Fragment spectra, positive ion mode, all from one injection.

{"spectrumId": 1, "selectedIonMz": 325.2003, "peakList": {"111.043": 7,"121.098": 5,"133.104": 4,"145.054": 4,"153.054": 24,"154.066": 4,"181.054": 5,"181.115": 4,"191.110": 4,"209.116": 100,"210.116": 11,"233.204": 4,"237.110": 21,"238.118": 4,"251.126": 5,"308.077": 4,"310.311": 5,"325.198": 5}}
Small ions: 153.054 C8H9O3+, 111.043 C6H7O2+. It comes off at 8.1 min.

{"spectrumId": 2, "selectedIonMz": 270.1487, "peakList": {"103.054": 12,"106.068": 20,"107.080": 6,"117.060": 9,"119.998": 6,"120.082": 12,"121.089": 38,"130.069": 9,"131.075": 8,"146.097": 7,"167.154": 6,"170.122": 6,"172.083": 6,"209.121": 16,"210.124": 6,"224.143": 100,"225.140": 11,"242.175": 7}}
C17H20NO2+; most likely C17H19NO2 as [M+H]+. No structure assigned. This scan alone may not settle the call. It comes off at 8.1 min.
Peaks:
  m/z 224.143 C16H18N+ (CH2O2 lost)
  m/z 146.097 C10H12N+
  m/z 121.089 C8H11N+•
  m/z 103.054 C8H7+

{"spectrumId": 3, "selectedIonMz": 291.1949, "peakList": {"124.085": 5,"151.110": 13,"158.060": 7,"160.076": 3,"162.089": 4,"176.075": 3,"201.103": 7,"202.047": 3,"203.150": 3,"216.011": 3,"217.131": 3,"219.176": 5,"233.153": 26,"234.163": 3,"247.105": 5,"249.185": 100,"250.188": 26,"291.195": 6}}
The ion is C18H27O3+. This scan alone may not settle the call. It comes off at 8.1 min.
Peaks:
  m/z 291.195 precursor
  m/z 249.185 C16H25O2+ (C2H2O lost)
  m/z 233.153 C15H21O2+ (C3H6O lost)

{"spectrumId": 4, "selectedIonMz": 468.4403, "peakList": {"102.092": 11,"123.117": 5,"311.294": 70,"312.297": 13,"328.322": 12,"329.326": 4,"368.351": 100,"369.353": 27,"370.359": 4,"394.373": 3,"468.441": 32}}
[M+H]+ of C29H57NO3; a weak lead is CCCCCCCCCCCCCCCCCC(=O)OCCN1C(C)(C)CC(O)CC1(C)C or something close to it. It comes off at 8.2 min.
Peaks:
  m/z 468.441 precursor
  m/z 368.351 C23H46NO2+
  m/z 311.294 C20H39O2+
  m/z 123.117 C9H15+
Candidates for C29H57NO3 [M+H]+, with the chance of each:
  CCCCCCCCCCCCCCCCCC(=O)OCCN1C(C)(C)CC(O)CC1(C)C (0.63)
  none of these (0.37)

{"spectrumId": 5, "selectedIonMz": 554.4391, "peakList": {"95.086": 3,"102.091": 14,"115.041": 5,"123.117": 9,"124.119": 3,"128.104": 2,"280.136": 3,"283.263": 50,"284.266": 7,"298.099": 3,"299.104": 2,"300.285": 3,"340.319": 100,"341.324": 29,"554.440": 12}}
The ion is C32H60NO6+. This scan alone may not settle the call. It comes off at 8.3 min.

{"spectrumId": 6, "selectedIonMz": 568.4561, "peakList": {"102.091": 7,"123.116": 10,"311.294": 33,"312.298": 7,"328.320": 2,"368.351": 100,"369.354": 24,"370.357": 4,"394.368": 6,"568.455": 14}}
C33H62NO6+; most likely C33H61NO6 as [M+H]+. No structure assigned. It comes off at 8.4 min.
Peaks:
  m/z 568.455 precursor
  m/z 394.368 C25H48NO2+
  m/z 368.351 C23H46NO2+
  m/z 311.294 C20H39O2+
  m/z 123.116 C9H15+
  m/z 102.091 C5H12NO+
Candidates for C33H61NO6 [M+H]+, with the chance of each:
  CCCCCCCCCCCCCCCCCC(=O)OCCN1C(C)(C)CC(OC(=O)CCC(=O)O)CC1(C)C (in silico) (0.21)
  none of these (0.79)

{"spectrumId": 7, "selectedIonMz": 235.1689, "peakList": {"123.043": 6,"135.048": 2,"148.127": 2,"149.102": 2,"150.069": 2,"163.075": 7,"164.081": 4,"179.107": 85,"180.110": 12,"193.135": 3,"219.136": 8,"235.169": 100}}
[M+H]+ of C15H22O2, probably 3,5-Ditert-butyl-4-hydroxybenzaldehyde, CC(C)(C)c1cc(C=O)cc(C(C)(C)C)c1O. This scan alone may not settle the call. It comes off at 8.5 min.
Peaks:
  m/z 235.169 precursor
  m/z 179.107 C11H15O2+ from *c1cc(C=O)cc(C(C)(C)C)c1O
  m/z 163.075 C10H11O2+ (C5H12 lost)
  m/z 123.043 C7H7O2+
Candidates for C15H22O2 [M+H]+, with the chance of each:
  3,5-Ditert-butyl-4-hydroxybenzaldehyde, CC(C)(C)c1cc(C=O)cc(C(C)(C)C)c1O (0.74)
  3,5-Di-tert-butylsalicylaldehyde, CC(C)(C)c1cc(C=O)c(O)c(C(C)(C)C)c1 (0.11)
  none of these (0.15)

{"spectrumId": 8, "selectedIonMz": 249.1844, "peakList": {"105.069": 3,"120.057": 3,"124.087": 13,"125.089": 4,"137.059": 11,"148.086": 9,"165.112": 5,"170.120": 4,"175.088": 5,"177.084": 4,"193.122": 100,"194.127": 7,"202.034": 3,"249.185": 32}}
[M+H]+ of C16H24O2; best candidate, uncertain: 3',5'-Bis(tert-butyl)-4'-hydroxyacetophenone, CC(=O)c1cc(C(C)(C)C)c(O)c(C(C)(C)C)c1. It comes off at 8.5 min.
Peaks:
  m/z 249.185 precursor
  m/z 193.122 C12H17O2+ (C4H8 lost)
  m/z 137.059 C8H9O2+
Candidates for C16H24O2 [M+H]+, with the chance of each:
  3',5'-Bis(tert-butyl)-4'-hydroxyacetophenone, CC(=O)c1cc(C(C)(C)C)c(O)c(C(C)(C)C)c1 (0.68)
  methyl 3,5-ditert-butylbenzoate, COC(=O)c1cc(C(C)(C)C)cc(C(C)(C)C)c1 (0.06)
  3,5-ditert-butyl-2-methoxybenzaldehyde, COc1c(C=O)cc(C(C)(C)C)cc1C(C)(C)C (0.04)
  none of these (0.22)

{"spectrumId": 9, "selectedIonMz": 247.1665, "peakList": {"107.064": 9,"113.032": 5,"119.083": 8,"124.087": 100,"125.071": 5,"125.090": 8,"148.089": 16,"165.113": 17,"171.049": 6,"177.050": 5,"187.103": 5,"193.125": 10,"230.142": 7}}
Best ion formula, uncertain: C12H19N6+. This scan alone may not settle the call. It comes off at 8.5 min.
Peaks:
  m/z 165.113 C8H13N4+ (C4H6N2 lost)
  m/z 124.087 C6H10N3+

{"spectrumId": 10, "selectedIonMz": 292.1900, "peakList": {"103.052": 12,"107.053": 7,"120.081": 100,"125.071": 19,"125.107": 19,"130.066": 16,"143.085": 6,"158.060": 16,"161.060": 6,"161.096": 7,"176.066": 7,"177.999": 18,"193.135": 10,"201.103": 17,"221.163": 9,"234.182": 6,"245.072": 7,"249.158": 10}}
C17H26NO3+; most likely C17H25NO3 as [M+H]+. No structure assigned. It comes off at 8.6 min.
Peaks:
  m/z 161.096 C11H13O+
  m/z 161.060 C10H9O2+
  m/z 158.060 C10H8NO+
  m/z 143.085 C11H11+
  m/z 130.066 C9H8N+
  m/z 120.081 C8H10N+
Candidates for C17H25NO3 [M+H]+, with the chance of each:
  Phe-C8:0, CCCCCCCC(=O)NC(Cc1ccccc1)C(=O)O (0.25)
  tert-butyl (2S)-2-(butanoylamino)-3-phenylpropanoate, CCCC(=O)NC(Cc1ccccc1)C(=O)OC(C)(C)C (0.05)
  none of these (0.70)

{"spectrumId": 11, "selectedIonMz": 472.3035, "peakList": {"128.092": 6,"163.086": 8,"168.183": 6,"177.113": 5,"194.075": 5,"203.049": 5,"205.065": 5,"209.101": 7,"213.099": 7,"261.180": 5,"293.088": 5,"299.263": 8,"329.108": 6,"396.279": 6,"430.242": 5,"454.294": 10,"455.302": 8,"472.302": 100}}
Best ion formula, uncertain: C26H43NNaO5+. This scan alone may not settle the call. It comes off at 8.6 min.

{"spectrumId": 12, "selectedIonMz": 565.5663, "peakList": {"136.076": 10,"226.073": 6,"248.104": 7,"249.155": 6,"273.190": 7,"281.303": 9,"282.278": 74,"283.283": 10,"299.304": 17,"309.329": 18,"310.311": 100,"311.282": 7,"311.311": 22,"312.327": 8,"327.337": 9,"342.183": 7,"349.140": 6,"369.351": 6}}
[M+H]+ of C36H72N2O2; a weak lead is N-[2-(hexadecanoylamino)ethyl]octadecanamide, CCCCCCCCCCCCCCCCCC(=O)NCCNC(=O)CCCCCCCCCCCCCCC or something close to it. It comes off at 8.7 min.
Peaks:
  m/z 327.337 C20H43N2O+
  m/z 310.311 C20H40NO+
  m/z 282.278 C18H36NO+
  m/z 136.076 C8H10NO+
Candidates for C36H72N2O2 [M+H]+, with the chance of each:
  N-[2-(hexadecanoylamino)ethyl]octadecanamide, CCCCCCCCCCCCCCCCCC(=O)NCCNC(=O)CCCCCCCCCCCCCCC (0.55)
  none of these (0.45)

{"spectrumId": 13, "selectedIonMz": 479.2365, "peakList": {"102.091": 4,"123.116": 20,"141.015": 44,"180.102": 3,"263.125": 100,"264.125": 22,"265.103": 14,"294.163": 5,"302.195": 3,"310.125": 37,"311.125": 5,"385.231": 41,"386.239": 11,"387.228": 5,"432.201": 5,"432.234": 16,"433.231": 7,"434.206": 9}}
C22H36N2NaO8+; most likely C22H36N2O8 as [M+Na]+. No structure assigned. It comes off at 8.7 min.
Peaks:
  m/z 433.231 C21H34N2NaO6+ (CH2O2 lost)
  m/z 387.228 C22H31N2O4+ (H5NaO4 lost)
  m/z 310.125 C13H21NNaO6+
  m/z 265.103 C9H17N2O7+
  m/z 263.125 C13H20NaO4+
  m/z 141.015 C4H6NaO4+
  m/z 123.116 C9H15+
  m/z 102.091 C5H12NO+

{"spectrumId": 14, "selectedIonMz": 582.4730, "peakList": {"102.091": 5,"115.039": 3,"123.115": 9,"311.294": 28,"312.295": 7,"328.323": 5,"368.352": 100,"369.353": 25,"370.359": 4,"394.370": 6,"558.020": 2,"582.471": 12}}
The ion is C34H64NO6+. This scan alone may not settle the call. It comes off at 8.8 min.
Peaks:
  m/z 582.471 precursor
  m/z 368.352 C23H46NO2+
  m/z 311.294 C20H39O2+
  m/z 102.091 C5H12NO+

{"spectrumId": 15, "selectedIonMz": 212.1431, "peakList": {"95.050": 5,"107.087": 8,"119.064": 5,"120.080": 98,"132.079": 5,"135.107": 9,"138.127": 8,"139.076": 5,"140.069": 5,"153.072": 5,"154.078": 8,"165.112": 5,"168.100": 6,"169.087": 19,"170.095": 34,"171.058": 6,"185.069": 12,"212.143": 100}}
[M+H]+ of C15H17N; best candidate, uncertain: N-phenyl-4-propan-2-ylaniline, CC(C)c1ccc(Nc2ccccc2)cc1. This scan alone may not settle the call. It comes off at 8.8 min.
Peaks:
  m/z 212.143 precursor
  m/z 120.080 C8H10N+ (C7H8 lost)
Candidates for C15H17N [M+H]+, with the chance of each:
  N-phenyl-4-propan-2-ylaniline, CC(C)c1ccc(Nc2ccccc2)cc1 (0.51)
  none of these (0.49)

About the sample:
Source: Cutibacterium acnes
Instrument: maXis
Study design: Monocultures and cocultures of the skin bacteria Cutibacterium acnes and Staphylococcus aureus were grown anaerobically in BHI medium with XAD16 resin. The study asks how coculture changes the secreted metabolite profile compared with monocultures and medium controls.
Setting: anaerobic
Material: culture XAD16 extract
Method: C18 reversed phase, maXis Q-TOF, ESI positive
Medium: BHI with XAD16
Extract: methanol-water (4:1)
Strain: KPA171202
Treatment: monoculture
Study: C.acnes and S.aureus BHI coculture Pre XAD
